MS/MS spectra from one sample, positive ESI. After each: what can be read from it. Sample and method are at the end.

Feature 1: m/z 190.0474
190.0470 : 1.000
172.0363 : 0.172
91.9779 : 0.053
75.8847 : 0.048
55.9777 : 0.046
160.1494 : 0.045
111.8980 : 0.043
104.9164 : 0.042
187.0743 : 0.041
Losses from the precursor: H2O to 172.0363. Ion formula C8H9NNaO3+; adduct and structure open. Another ion of the same compound would help confirm this. RT = 57 s

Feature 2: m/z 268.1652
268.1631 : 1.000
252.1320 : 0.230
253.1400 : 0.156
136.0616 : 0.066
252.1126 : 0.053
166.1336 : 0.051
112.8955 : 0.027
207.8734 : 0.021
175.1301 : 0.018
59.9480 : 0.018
Fragments with one fitting formula: 166.1336 C9H16N3+. No confident formula. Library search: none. RT = 96 s

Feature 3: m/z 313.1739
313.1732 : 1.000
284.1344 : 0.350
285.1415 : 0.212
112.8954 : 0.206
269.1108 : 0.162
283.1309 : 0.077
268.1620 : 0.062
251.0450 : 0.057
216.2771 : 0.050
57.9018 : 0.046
Losses from the precursor: C2H4 to 285.1415. Best ion formula, uncertain: C18H22N3O2+. What was isolated is the M+1 isotope of that ion. RT = 91 s

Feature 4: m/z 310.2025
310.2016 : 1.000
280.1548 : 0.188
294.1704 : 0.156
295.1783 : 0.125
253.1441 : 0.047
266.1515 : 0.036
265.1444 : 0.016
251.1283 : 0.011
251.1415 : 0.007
Assigned ions: 280.1548 C16H18N5+, 265.1444 C16H17N4+, 253.1441 C15H17N4+. Ion C18H24N5+, likely [M+H]+ of C18H23N5; structure open. (p = 0.73). RT = 81 s

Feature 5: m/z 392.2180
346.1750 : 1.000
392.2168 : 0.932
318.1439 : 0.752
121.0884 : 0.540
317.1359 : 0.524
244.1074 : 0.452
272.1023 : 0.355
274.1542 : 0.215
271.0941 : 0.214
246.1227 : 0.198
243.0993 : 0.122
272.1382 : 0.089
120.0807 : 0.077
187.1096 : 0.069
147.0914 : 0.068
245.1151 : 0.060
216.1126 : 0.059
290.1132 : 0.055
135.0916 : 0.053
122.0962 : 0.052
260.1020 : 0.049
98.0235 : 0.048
Fragments with one fitting formula: 147.0914 C9H11N2+, 135.0916 C8H11N2+, 122.0962 C8H12N+, 120.0807 C8H10N+. No confident formula. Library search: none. RT = 65 s

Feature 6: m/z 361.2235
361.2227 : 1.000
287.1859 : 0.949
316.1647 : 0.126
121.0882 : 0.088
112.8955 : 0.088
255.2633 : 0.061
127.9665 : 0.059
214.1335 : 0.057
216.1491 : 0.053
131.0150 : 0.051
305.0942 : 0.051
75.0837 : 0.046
Losses from the precursor: C2H7N to 316.1647. Ranked ion formulas (unconfirmed): C19H29N4O3+ (59% of fragment height). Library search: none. RT = 86 s

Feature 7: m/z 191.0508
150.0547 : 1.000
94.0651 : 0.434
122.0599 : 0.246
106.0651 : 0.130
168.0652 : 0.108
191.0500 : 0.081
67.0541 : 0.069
Fragments with one fitting formula: 67.0541 C5H7+. No confident formula. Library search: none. RT = 53 s

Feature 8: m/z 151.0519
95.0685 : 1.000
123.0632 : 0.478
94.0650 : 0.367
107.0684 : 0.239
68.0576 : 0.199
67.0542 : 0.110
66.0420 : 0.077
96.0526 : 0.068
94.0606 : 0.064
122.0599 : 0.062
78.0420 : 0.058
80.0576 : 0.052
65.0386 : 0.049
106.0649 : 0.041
Fragments with one fitting formula: 67.0542 C5H7+. No confident formula. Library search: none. RT = 44 s

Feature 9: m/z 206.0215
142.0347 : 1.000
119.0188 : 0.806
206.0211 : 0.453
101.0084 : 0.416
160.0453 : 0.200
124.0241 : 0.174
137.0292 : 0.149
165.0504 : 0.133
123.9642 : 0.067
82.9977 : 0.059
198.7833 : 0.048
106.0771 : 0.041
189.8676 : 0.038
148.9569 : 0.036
Ion formula C8H9KNO3+; adduct and structure open. Another ion of the same compound would help confirm this. Much of the strong signal is not assigned to this ion. RT = 51 s

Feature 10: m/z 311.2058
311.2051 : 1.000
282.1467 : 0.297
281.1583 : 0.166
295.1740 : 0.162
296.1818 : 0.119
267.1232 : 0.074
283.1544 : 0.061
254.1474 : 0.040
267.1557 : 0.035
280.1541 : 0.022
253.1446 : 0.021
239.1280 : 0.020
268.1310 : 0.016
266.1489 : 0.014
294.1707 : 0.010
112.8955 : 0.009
Ion formula C18H24N5+; adduct and structure open. What was isolated is the M+1 isotope of that ion. RT = 84 s

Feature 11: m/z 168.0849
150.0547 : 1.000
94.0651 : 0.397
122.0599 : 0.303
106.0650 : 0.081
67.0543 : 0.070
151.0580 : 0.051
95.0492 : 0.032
Ion C8H11N2O2+, likely [M+H]+ of C8H10N2O2; structure open. What was isolated is the M+1 isotope of that ion. (p = 0.71). RT = 88 s

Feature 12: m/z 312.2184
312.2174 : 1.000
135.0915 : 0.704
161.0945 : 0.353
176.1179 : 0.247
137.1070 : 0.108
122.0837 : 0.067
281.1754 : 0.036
Peaks explained: 176.1179 C10H14N3+, 135.0915 C8H11N2+. Ion C18H26N5+, likely [M+H]+ of C18H25N5; structure open. (p = 0.80). RT = 70 s.
Possible structures for C18H25N5 [M+H]+ (probability): 13% CN=C(Nc1ccc(N(C)C)cc1)Nc1ccc(N(C)C)cc1 (in silico) | 87% something else

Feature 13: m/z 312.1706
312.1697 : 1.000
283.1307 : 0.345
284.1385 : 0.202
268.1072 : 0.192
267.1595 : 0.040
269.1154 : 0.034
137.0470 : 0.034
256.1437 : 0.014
Losses from the precursor: C2H4 to 284.1385. Fragments: 284.1385 C16H18N3O2+, 268.1072 C15H14N3O2+, 256.1437 C15H18N3O+. Best ion formula, uncertain: C18H22N3O2+. (p = 0.83). RT = 90 s

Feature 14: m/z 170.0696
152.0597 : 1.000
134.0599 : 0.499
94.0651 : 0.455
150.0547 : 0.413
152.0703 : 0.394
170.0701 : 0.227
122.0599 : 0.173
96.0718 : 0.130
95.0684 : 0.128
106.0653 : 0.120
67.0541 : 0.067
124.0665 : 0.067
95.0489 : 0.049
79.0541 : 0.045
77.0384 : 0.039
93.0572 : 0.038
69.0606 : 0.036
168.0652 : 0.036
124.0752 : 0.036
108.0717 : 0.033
Losses from the precursor: H2O to 152.0597. Fragments with one fitting formula: 122.0599 C7H8NO+, 106.0653 C7H8N+, 94.0651 C6H8N+, 67.0541 C5H7+. No confident formula. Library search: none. RT = 52 s

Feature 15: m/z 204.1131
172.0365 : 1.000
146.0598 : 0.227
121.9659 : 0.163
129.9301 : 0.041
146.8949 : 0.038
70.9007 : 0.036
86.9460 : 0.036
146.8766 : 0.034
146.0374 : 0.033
Best ion formula, uncertain: C11H14N3O+. This scan alone may not settle the call. RT = 45 s

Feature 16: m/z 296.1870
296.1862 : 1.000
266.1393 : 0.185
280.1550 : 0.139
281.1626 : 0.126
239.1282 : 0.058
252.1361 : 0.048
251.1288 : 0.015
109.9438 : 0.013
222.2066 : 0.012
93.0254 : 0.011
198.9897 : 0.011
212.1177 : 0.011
Peaks explained: 280.1550 C16H18N5+, 266.1393 C15H16N5+, 251.1288 C15H15N4+, 212.1177 C13H14N3+. Best ion formula, uncertain: C17H22N5+. (p = 0.67). RT = 92 s

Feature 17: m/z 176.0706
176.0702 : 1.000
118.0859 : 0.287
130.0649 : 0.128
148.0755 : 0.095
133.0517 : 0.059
Losses from the precursor: CO to 148.0755, CH2O2 to 130.0649. Fragments: 148.0755 C9H10NO+, 130.0649 C9H8N+. Best ion formula, uncertain: C10H10NO2+. RT = 57 s

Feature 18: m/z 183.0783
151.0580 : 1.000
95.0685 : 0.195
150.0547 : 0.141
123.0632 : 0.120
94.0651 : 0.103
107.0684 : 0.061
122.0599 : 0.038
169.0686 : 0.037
Best ion formula, uncertain: C11H12NaO+. Another ion of the same compound would help confirm this. Much of the strong signal is not assigned to this ion. RT = 45 s

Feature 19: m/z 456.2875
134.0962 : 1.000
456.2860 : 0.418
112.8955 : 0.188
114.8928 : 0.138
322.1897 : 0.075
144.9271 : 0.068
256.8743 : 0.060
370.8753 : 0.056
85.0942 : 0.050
Fragments with one fitting formula: 134.0962 C9H12N+. Ranked ion formulas (unconfirmed): C24H43NO5P+ (42% of fragment height). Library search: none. RT = 72 s

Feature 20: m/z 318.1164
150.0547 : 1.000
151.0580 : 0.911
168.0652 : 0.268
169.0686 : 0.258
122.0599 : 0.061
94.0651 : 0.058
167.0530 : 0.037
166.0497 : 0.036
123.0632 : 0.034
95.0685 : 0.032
Ranked ion formulas (unconfirmed): C17H20NO3S+ (88% of fragment height). If right, neutral C17H19NO3S, [M+H]+. If C17H20NO3S+: assigned ions: 151.0580 C9H11S+, 150.0547 C8H8NO2+. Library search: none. RT = 47 s

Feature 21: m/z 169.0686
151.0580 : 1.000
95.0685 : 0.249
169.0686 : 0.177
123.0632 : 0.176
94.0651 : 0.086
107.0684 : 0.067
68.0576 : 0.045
Losses from the precursor: H2O to 151.0580, CH2O2 to 123.0632, C2H2O3 to 95.0685. Ion formula C8H10NO3+; adduct and structure open. What was isolated is the M+1 isotope of that ion. RT = 57 s

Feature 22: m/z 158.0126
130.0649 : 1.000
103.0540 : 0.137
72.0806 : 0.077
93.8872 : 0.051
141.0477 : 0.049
No confident formula. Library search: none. RT = 51 s

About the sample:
MS platform: Thermo Fusion
Material: metabolite standards
Method: positive ion mode
Run type: standard
Project: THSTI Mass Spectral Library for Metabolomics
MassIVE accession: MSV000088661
